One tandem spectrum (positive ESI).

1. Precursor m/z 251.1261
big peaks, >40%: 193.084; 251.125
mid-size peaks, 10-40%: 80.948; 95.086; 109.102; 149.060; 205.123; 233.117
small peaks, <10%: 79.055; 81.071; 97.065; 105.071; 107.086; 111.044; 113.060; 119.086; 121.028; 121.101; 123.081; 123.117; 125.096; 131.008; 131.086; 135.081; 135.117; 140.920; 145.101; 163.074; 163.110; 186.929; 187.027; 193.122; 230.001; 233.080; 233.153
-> Tentative composition C12H20NaO4+. Another ion of the same compound would help confirm this. RT 623 s.
Peaks: 251.125 C12H20NaO4+ precursor; 193.122 C12H17O2+ (loss of H3NaO2); 193.084 C9H14NaO3+ (loss of C3H6O); 163.110 C9H16NaO+ (loss of C3H4O3); 163.074 C8H12NaO2+ (loss of C4H8O2); 149.060 C9H9O2+ (loss of C3H11NaO2); 145.101 C11H13+ (loss of CH7NaO4); 135.117 C10H15+ (loss of C2H5NaO4); 135.081 C9H11O+ (loss of C3H9NaO3); 131.086 C10H11+ (loss of C2H9NaO4); 125.096 C8H13O+ (loss of C4H7NaO3); 123.117 C9H15+ (loss of C3H5NaO4); 123.081 C8H11O+ (loss of C4H9NaO3); 121.101 C9H13+ (loss of C3H7NaO4); 121.028 C7H5O2+ (loss of C5H15NaO2); 119.086 C9H11+ (loss of C3H9NaO4); 113.060 C6H9O2+ (loss of C6H11NaO2); 111.044 C6H7O2+ (loss of C6H13NaO2); 109.102 C8H13+ (loss of C4H7NaO4); 107.086 C8H11+ (loss of C4H9NaO4); 105.071 C8H9+ (loss of C4H11NaO4); 97.065 C6H9O+ (loss of C6H11NaO3); 95.086 C7H11+ (loss of C5H9NaO4); 81.071 C6H9+ (loss of C6H11NaO4); 79.055 C6H7+ (loss of C6H13NaO4)

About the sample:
Method: UHPLC Q Exactive Orbitrap
Run type: blank
Dataset: Ocean Sediments
Repository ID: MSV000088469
